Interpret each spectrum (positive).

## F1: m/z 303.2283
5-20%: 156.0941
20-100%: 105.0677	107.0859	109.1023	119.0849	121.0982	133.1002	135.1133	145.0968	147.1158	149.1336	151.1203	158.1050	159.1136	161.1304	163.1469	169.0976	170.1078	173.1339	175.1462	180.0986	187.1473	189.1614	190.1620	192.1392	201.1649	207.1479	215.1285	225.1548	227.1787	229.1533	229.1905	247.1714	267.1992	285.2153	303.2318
The ion is C20H31O2+. Much of the strong signal is not assigned to this ion. RT = 9.2 min

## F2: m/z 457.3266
20-100%: 107.0827	109.1007 [C8H13+]	119.0849 [C9H11+]	121.1006 [C9H13+]	133.0998 [C10H13+]	135.1149 [C10H15+]	137.0910	145.0992 [C11H13+]	147.1125	149.0952 [C10H13O+]	149.1313 [C11H17+]	159.1151 [C12H15+]	161.1313 [C12H17+]	163.0746 [C10H11O2+]	163.1065	163.1467 [C12H19+]	165.0918	171.1147 [C13H15+]	173.1326	175.1455	177.1607	185.1311 [C14H17+]	187.1456 [C14H19+]	188.1516	189.1612 [C14H21+]	191.1391	191.1771 [C14H23+]	199.1433	201.1582	203.1772 [C15H23+]	205.1564 [C14H21O+]	215.1404 [C15H19O+]	217.1599	219.1736 [C15H23O+]	393.3088	421.3086 [C29H41O2+ (loss of 2 H2O)]
The ion is C29H45O4+. Estimated probability 1.00. RT = 8.8 min

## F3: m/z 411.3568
5-20%: 77.9442	95.0469	98.9746	99.0433 [C5H7O2+]	107.0817 [C3H11N2O2+]	117.0141	121.0990	123.1208	147.1198	148.1658	150.0996	151.1052	155.0663	159.1133	161.0906 [C6H13N2O3+]	161.1268 [C7H17N2O2+]	163.1111 [C11H15O+]	165.0857	173.0954 [C12H13O+]	174.1012	176.1456	188.1088	190.1278	199.1172	203.1372 [C9H19N2O3+]	217.1966	219.1292	272.1041	277.2101	291.1724	325.2010	365.2106	411.3588 [precursor]
20-100%: 149.0942 [C10H13O+]	175.1095 [C12H15O+]	189.1268 [C13H17O+]
Probably FA 18:1 amide of lysine, C24H46N2O3, as [M+H]+. Estimated probability 0.74. RT = 9.1 min

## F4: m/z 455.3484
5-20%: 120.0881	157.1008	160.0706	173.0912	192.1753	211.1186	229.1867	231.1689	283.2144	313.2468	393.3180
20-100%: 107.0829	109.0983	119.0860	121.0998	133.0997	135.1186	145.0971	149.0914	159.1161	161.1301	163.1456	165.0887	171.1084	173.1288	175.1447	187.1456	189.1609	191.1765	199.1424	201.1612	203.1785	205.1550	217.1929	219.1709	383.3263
The ion is C30H47O3+. This scan alone may not settle the call. Much of the strong signal is not assigned to this ion. RT = 8.8 min

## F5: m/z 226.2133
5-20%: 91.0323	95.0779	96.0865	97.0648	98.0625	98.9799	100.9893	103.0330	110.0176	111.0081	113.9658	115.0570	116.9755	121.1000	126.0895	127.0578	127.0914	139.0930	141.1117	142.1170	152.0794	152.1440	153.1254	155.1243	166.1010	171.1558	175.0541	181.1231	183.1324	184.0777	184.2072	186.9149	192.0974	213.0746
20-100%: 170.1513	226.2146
Tentative composition C14H28NO+. This scan alone may not settle the call. Much of the strong signal is not assigned to this ion. RT = 9.2 min

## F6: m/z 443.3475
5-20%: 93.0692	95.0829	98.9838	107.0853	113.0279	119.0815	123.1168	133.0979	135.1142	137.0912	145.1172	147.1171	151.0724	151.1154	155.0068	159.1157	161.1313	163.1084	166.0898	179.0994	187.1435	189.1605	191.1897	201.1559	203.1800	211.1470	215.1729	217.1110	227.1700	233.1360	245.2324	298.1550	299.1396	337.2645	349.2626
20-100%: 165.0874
Tentative composition C29H47O3+. This scan alone may not settle the call. Much of the strong signal is not assigned to this ion. RT = 8.9 min

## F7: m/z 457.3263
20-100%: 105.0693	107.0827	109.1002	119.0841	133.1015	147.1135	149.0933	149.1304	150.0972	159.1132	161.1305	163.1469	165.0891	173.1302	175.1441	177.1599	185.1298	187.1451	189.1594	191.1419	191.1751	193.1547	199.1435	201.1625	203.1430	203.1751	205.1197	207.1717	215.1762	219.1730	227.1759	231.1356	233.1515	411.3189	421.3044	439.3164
Tentative composition C29H45O4+. This scan alone may not settle the call. RT = 9.0 min

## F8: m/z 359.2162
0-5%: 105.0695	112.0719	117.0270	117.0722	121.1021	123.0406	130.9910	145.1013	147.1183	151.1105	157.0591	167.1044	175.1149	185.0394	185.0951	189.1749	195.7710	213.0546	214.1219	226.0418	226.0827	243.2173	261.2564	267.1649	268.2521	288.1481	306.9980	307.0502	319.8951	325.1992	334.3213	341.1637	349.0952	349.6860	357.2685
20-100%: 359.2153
Tentative composition C20H32NaO4+. RT = 9.1 min

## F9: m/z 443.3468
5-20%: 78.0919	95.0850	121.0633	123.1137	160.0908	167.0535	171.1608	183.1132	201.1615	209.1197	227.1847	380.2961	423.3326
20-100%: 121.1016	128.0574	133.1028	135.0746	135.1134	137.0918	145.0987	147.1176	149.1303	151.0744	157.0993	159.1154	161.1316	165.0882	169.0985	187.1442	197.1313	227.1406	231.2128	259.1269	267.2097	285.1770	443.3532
Tentative composition C29H47O3+. This scan alone may not settle the call. Much of the strong signal is not assigned to this ion. RT = 8.8 min

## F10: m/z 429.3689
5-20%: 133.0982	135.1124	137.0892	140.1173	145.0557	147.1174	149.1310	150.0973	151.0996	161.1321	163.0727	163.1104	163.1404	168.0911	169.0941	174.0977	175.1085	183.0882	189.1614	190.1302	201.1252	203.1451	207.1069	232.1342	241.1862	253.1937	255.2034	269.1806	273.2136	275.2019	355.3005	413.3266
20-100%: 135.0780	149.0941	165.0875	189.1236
Tentative composition C29H49O2+. Much of the strong signal is not assigned to this ion. RT = 9.3 min

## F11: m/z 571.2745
5-20%: 109.1003 [C8H13+]	113.0711 [C5H9N2O+]	119.0831	135.0443 [C8H7O2+]	140.1092	155.0685 [C8H11O3+]	159.0396 [C5H7N2O4+]	165.0927	173.0783	184.0723 [C9H12O4+•]	191.1402	197.0532 [C8H9N2O4+]	202.0548	209.0591 [C14H9O2+]	227.0667	228.0687	272.1142	301.0798 [C15H13N2O5+]	313.1438	315.1659	331.0954 [C21H15O4+]	332.0941	349.2759	353.1142 [C24H17O3+]	373.1020 [C23H17O5+ (loss of C11H22N2O)]	401.0968 [C24H17O6+ (loss of C10H22N2)]	445.1808	486.1861 [C29H28NO6+ (loss of C5H11N)]	488.1920	569.2851	569.3378
20-100%: 112.0743 [C6H10NO+]	201.0515	286.1419 [C17H20NO3+]	444.1751 [C27H26NO5+ (loss of C7H13NO)]	571.2776 [precursor]
The ion is C34H39N2O6+. Class: Benzodioxoles. Estimated probability 1.00. RT = 8.9 min

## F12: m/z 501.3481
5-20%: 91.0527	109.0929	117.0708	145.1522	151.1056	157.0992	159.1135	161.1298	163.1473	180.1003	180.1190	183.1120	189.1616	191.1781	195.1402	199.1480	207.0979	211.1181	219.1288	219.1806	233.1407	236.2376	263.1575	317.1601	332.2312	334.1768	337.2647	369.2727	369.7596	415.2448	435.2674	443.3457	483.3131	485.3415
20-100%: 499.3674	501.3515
Small ions: 163.1473 C12H19+, 151.1056 C5H15N2O3+. RT = 8.9 min

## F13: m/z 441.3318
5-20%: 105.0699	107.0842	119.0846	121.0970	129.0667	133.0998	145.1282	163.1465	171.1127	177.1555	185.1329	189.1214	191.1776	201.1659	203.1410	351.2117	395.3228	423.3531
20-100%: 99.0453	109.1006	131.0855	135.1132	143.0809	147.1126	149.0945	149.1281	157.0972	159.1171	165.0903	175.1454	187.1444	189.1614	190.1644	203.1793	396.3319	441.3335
Tentative composition C29H45O3+. RT = 9.0 min

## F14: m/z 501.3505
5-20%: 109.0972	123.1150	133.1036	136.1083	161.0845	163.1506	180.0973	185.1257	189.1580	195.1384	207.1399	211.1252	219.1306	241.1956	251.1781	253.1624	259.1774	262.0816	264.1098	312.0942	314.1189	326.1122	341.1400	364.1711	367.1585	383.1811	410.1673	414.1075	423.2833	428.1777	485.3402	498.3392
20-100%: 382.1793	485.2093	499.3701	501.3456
Tentative composition C31H49O5+. This scan alone may not settle the call. Much of the strong signal is not assigned to this ion. RT = 9.0 min

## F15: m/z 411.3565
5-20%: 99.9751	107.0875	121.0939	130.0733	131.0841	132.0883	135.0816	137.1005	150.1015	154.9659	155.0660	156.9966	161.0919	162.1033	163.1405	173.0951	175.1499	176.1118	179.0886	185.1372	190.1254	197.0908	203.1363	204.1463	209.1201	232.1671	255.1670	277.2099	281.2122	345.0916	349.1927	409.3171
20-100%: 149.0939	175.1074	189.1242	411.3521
Tentative composition C24H47N2O3+. This scan alone may not settle the call. Much of the strong signal is not assigned to this ion. RT = 9.2 min

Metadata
Source: Homo sapiens
Instrument: maXis
Study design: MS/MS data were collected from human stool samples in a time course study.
Method: maXis instrument, MS/MS
Material: stool
Project: Human Stool Study from Human Stool
Tags: Human, Time Course, Stool
